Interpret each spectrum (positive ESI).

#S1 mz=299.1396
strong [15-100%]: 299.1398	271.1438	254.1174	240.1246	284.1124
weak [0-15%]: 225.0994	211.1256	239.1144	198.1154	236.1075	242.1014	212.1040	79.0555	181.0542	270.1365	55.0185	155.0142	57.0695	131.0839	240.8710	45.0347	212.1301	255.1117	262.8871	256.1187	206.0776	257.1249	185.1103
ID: Ion formula probably C17H19N2O3+.
Annotated peaks: 55.0185 C3H3O+; 57.0695 C4H9+; 198.1154 C13H14N2+•; 236.1075 C16H14NO+ loss of CH5NO2; 240.1246 C15H16N2O+•; 254.1174 C16H16NO2+ loss of CH3NO; 255.1117 C15H15N2O2+ loss of C2H4O; 270.1365 C16H18N2O2+•; 271.1438 C16H19N2O2+ loss of CO; 299.1398 C17H19N2O3+ precursor

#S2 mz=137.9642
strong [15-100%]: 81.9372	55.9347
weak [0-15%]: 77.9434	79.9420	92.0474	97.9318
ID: Likely inorganic or metal-containing ion.

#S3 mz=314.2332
strong [15-100%]: 85.0284
weak [0-15%]: 255.1564	314.2307	164.8725	60.0812	153.1257	69.0689	73.0277	244.8278	171.1378	135.1166	157.0505	269.1245	144.1024
ID: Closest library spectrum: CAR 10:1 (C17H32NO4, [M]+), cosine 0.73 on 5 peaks; too weak to name it. Ranked ion formulas (unconfirmed): C17H32NO4+ (45% of fragment height). Under C17H32NO4+: assigned ions: 85.0284 C4H5O2+, 69.0689 C5H9+, 60.0812 C3H10N+.

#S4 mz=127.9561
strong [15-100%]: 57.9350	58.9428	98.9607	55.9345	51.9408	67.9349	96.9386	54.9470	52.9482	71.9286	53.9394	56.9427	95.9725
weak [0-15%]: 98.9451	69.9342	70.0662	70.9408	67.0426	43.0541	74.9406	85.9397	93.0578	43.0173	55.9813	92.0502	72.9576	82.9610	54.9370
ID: Likely inorganic or metal-containing ion.

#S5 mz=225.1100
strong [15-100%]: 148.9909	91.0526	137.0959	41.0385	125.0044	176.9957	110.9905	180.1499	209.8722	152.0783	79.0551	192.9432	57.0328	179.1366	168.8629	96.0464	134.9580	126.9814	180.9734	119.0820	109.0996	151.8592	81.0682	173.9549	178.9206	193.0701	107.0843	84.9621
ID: Ion formula probably C10H18NaO4+. Much of the strong signal is not assigned to this ion.

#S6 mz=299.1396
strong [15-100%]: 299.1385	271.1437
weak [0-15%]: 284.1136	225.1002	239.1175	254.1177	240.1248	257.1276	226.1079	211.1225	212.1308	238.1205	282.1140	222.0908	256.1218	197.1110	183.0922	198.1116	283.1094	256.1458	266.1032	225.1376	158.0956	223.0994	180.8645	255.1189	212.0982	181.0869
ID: Ion formula probably C17H19N2O3+.
Annotated peaks: 158.0956 C11H12N+; 183.0922 C12H11N2+; 211.1225 C14H15N2+ loss of C3H4O3; 212.1308 C14H16N2+•; 222.0908 C15H12NO+ loss of C2H7NO2; 225.1376 C15H17N2+ loss of C2H2O3; 239.1175 C15H15N2O+ loss of C2H4O2; 240.1248 C15H16N2O+•; 254.1177 C16H16NO2+ loss of CH3NO; 257.1276 C15H17N2O2+ loss of C2H2O; 271.1437 C16H19N2O2+ loss of CO; 299.1385 C17H19N2O3+ precursor

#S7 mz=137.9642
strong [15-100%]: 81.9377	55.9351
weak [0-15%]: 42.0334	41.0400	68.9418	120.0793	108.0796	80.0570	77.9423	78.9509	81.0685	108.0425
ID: Likely inorganic or metal-containing ion.

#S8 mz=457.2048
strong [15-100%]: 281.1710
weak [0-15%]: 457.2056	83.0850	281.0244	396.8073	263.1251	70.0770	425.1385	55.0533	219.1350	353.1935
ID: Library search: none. Ranked ion formulas (unconfirmed): C20H34NaO10+ (51% of fragment height). Losses from the precursor: C6H8O6 to 281.1710. By mass alone: 83.0850 C6H11+.

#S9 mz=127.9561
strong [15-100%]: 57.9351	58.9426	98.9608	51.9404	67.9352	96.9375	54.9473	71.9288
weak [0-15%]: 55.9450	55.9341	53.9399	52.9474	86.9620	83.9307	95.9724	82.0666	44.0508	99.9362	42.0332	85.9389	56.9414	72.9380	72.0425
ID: Likely inorganic or metal-containing ion.

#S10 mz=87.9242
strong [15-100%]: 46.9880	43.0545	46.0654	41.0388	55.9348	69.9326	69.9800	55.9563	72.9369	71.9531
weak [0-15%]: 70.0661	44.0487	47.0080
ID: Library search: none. No confident formula.

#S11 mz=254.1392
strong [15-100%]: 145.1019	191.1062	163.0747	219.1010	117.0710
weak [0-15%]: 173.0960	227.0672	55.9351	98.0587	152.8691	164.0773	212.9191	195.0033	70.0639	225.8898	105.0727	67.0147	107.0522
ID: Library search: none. No confident formula. Losses from the precursor: H2O + NH3 to 219.1010, C3H9NO2 to 163.0747.

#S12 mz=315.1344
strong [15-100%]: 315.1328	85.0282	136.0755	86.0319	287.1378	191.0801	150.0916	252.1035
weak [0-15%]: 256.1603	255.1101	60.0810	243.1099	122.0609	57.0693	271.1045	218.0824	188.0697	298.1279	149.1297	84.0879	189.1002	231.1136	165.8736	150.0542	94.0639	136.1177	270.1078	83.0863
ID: Ion formula probably C17H19N2O4+. This scan alone may not settle the call.

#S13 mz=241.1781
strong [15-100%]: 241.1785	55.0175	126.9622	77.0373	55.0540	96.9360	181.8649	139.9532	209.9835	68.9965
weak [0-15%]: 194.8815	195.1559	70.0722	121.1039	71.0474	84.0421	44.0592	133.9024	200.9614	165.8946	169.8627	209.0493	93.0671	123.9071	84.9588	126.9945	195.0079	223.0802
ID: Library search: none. No confident formula. By mass alone: 55.0540 C4H7+, 55.0175 C3H3O+.

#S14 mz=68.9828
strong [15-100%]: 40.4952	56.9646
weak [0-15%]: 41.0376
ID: Likely inorganic or metal-containing ion. This scan alone may not settle the call.

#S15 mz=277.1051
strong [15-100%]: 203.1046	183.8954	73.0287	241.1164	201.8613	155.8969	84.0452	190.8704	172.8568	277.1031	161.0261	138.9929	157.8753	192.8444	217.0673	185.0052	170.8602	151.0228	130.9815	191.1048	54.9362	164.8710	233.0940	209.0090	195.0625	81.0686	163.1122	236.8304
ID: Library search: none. No confident formula. Losses from the precursor: C2H2O3 to 203.1046, C3H2O3 to 191.1048. By mass alone: 163.1122 C11H15O+, 73.0287 C3H5O2+.

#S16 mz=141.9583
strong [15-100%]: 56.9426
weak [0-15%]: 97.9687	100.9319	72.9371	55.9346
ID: Likely inorganic or metal-containing ion.

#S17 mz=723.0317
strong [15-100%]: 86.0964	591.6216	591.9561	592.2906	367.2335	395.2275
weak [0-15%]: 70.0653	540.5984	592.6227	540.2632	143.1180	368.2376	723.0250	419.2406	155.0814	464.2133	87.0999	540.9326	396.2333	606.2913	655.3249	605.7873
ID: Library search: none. No confident formula. By mass alone: 155.0814 C7H11N2O2+, 143.1180 C7H15N2O+, 86.0964 C5H12N+, 70.0653 C4H8N+. Often a marker: 86.0964 (leucine or isoleucine immonium); isomers are possible.

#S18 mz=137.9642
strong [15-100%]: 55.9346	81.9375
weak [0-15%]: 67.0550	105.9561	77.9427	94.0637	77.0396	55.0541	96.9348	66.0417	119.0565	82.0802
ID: Likely inorganic or metal-containing ion.

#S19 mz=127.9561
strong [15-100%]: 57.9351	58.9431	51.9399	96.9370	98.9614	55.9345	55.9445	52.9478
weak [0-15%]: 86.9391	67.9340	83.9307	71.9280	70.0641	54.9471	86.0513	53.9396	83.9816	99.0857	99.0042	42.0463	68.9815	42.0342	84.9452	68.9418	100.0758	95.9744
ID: Likely inorganic or metal-containing ion.

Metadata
Sample origin: Homo sapiens
MS platform: 6545 Q-TOF LC/MS
Study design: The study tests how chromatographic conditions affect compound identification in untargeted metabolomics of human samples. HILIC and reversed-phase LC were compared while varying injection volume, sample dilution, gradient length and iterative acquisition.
Dose: 15 uL injection
Project: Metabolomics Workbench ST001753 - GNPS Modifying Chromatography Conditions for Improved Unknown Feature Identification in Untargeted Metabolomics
